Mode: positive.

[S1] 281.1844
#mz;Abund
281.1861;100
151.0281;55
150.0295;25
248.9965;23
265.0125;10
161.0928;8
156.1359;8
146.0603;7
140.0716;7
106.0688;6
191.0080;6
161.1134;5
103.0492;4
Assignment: Tentative composition C15H25N2O3+. This scan alone may not settle the call. RT 765 s.

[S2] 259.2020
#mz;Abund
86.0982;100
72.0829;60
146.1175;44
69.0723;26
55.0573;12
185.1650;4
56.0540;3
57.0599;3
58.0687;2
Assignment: Tentative composition C13H27N2O3+. This scan alone may not settle the call. Some main peaks are unassigned, so the spectrum may be mixed. RT 763 s.

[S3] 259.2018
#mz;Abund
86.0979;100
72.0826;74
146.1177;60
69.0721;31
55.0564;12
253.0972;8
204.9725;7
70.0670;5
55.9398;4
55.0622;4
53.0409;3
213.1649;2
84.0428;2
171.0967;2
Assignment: Composition C13H27N2O3+; not identified further. This scan alone may not settle the call. Some main peaks are unassigned, so the spectrum may be mixed. RT 768 s.

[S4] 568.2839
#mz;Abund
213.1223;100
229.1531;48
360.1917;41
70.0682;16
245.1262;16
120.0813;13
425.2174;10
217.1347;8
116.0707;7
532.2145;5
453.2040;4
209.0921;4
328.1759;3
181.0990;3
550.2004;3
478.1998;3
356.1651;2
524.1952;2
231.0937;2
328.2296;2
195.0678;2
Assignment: Small ions: 120.0813 C8H10N+, 116.0707 C5H10NO2+. RT 771 s.

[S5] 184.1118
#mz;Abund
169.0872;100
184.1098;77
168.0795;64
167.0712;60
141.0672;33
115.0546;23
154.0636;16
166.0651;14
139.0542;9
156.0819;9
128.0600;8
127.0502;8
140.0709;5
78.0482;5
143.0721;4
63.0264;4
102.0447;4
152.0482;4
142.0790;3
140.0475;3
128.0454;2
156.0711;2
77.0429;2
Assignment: Small ions: 156.0819 C11H10N+, 115.0546 C9H7+. RT 770 s.

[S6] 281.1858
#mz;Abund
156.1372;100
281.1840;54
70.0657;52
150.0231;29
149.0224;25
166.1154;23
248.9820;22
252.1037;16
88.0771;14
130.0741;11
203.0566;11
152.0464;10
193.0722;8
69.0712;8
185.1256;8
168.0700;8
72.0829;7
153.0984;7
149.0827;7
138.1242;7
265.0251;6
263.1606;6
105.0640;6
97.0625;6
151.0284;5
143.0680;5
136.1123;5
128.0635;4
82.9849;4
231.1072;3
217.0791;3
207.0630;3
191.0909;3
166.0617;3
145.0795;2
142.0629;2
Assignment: Ion C15H25N2O3+, likely [M+H]+ of C15H24N2O3; structure open. Class: Carboxylic acids and derivatives. RT 773 s.
Peak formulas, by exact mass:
- 281.1840 = C15H25N2O3+ (precursor)
- 156.1372 = C9H18NO+
- 149.0224 = C8H5O3+
- 136.1123 = C9H14N+
- 70.0657 = C4H8N+

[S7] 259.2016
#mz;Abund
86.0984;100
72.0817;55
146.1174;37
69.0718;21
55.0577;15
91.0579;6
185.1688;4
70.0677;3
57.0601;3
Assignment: Composition C13H27N2O3+; not identified further. This scan alone may not settle the call. Some main peaks are unassigned, so the spectrum may be mixed. RT 767 s.

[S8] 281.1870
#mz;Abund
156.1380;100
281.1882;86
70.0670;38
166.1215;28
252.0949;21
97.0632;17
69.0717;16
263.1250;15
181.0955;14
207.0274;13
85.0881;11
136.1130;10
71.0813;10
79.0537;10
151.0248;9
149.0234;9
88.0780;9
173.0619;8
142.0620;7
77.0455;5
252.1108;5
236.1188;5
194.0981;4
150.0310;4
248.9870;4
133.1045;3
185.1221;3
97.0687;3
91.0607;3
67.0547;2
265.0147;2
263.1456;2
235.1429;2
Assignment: Tentative composition C15H25N2O3+. This scan alone may not settle the call. RT 772 s.
Peak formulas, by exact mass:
- 281.1882 = C15H25N2O3+ (precursor)
- 166.1215 = C10H16NO+
- 156.1380 = C9H18NO+
- 149.0234 = C8H5O3+
- 136.1130 = C9H14N+
- 79.0537 = C6H7+

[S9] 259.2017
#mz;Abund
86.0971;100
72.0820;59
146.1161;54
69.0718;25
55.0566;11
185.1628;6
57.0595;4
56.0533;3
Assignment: Ion C13H27N2O3+, likely [M+H]+ of C13H26N2O3; structure open. Class: Carboxylic acids and derivatives. This scan alone may not settle the call. RT 765 s.
Possible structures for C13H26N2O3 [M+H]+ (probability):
- CCC(C)C(NC(=O)C(N)CC(C)C)C(=O)OC (in silico): 0.09
- Leu-leu-ome, COC(=O)C(CC(C)C)NC(=O)C(N)CC(C)C: 0.04
- none of these: 0.87
Peak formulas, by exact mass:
- 86.0971 = C5H12N+
- 72.0820 = C4H10N+

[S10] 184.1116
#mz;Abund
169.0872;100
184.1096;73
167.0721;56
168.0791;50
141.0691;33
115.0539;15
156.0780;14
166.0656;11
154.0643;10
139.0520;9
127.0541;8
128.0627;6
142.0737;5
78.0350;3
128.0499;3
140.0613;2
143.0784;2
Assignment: Small ions: 127.0541 C10H7+, 115.0539 C9H7+. RT 769 s.

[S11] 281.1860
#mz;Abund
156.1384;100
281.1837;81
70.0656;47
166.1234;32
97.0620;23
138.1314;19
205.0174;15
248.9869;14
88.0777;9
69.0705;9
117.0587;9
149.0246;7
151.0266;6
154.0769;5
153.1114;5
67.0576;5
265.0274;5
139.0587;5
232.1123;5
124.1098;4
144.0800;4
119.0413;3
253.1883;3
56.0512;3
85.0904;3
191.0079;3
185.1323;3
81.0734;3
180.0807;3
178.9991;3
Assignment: Tentative composition C15H25N2O3+. This scan alone may not settle the call. RT 769 s.
Peak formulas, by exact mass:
- 281.1837 = C15H25N2O3+ (precursor)
- 166.1234 = C10H16NO+
- 156.1384 = C9H18NO+
- 70.0656 = C4H8N+
- 69.0705 = C5H9+

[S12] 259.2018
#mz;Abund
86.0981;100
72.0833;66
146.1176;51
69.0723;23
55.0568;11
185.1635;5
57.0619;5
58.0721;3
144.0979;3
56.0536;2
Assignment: Composition C13H27N2O3+; not identified further. This scan alone may not settle the call. Some main peaks are unassigned, so the spectrum may be mixed. RT 766 s.

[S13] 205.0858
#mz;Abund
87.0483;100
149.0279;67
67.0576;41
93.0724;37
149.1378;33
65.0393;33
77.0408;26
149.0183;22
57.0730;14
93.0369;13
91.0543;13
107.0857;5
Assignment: Small ions: 91.0543 C7H7+, 65.0393 C5H5+. RT 767 s.

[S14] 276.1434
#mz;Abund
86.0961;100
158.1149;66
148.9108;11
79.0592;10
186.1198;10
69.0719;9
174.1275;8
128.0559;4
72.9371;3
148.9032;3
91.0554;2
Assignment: Small ions: 174.1275 C12H16N+, 86.0961 C5H12N+. Possible markers: 86.0961 (leucine or isoleucine immonium). RT 776 s.

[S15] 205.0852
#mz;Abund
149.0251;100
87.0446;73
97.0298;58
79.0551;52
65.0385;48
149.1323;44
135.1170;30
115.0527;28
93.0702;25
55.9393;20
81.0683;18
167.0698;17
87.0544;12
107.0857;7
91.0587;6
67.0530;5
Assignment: Tentative composition C12H13O3+. This spectrum alone may not be enough to confirm it. RT 765 s.

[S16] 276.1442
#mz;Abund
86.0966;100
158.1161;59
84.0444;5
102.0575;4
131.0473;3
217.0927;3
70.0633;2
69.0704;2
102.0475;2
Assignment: Tentative composition C12H22NO6+. Class: Carboxylic acids and derivatives. RT 774 s.
Peak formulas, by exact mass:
- 86.0966 = C5H12N+
- 84.0444 = C4H6NO+

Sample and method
Source given for the study: vinegar
Instrument: Agilent 5977B,  TripleTOF5600
Run details: material: commercial vinegar
Title: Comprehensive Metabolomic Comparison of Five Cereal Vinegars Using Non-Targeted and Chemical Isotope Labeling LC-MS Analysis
Tags: GC-MS, LC-MS
